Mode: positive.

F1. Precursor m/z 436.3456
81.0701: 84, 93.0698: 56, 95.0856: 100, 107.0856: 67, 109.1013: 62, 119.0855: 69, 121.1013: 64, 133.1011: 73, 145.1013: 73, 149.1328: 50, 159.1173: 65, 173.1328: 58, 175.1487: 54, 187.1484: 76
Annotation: Candidate ion formulas, none certain: C23H50NO4S+ (score 0.16, explains 100%). Low-mass fragments fit 173.1328 C13H17+, 159.1173 C12H15+, 149.1328 C11H17+, 145.1013 C11H13+, 119.0855 C9H11+, 109.1013 C8H13+, 107.0856 C8H11+, 95.0856 C7H11+, 93.0698 C7H9+, 81.0701 C6H9+. tR 300 s.

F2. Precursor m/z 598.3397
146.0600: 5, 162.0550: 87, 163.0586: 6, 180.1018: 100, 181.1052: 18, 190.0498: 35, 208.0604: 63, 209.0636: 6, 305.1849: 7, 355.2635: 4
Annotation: Candidate ion formulas, none certain: C31H52NO8S+ (score 0.08, explains 91%). tR 273 s.

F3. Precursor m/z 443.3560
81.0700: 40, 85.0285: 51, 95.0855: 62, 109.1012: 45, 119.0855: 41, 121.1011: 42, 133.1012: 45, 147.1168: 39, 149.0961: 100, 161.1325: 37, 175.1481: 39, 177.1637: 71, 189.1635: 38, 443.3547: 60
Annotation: Ion formula probably C25H48NO5+. The selected precursor is its M+1 isotope peak. (p = 0.62). tR 307 s.

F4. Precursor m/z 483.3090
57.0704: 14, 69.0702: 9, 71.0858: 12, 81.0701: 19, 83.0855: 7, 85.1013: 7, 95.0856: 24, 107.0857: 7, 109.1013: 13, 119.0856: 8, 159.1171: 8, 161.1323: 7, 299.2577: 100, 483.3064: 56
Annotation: Ion formula probably C28H44NaO5+. This scan alone may not settle the call. (p = 0.64). tR 293 s.
Peaks:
- 57.0704 = C4H9+
- 69.0702 = C5H9+
- 71.0858 = C5H11+
- 81.0701 = C6H9+
- 83.0855 = C6H11+
- 85.1013 = C6H13+
- 95.0856 = C7H11+
- 107.0857 = C8H11+
- 109.1013 = C8H13+
- 119.0856 = C9H11+
- 159.1171 = C12H15+
- 161.1323 = C12H17+
- 299.2577 = C18H35O3+
- 483.3064 = precursor

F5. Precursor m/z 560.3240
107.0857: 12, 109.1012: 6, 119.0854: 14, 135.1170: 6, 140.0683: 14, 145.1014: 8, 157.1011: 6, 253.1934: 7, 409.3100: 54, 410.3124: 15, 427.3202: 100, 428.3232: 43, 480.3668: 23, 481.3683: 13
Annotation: Ion formula probably C28H50NO8S+. tR 277 s.

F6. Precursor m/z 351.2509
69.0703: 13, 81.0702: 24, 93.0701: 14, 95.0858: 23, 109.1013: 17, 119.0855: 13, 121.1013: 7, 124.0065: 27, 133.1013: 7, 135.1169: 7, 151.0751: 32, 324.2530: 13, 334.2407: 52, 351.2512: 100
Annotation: C21H35O4+; most likely C21H34O4 as [M+H]+. No structure assigned. This scan alone may not settle the call. (p = 0.73). tR 293 s.
Peaks:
- 69.0703 = C5H9+
- 81.0702 = C6H9+
- 93.0701 = C7H9+
- 95.0858 = C7H11+
- 109.1013 = C8H13+
- 119.0855 = C9H11+
- 135.1169 = C10H15+
- 151.0751 = C9H11O2+
- 351.2512 = precursor

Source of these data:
Source: Mus musculus
Instrument: Q Exactive
Preparation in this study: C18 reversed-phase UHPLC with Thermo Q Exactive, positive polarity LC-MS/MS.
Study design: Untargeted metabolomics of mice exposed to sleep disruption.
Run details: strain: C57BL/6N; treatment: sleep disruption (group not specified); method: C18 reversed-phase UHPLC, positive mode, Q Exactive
Title: ONR MouseStudy
Keywords: Sleep disruption
Repository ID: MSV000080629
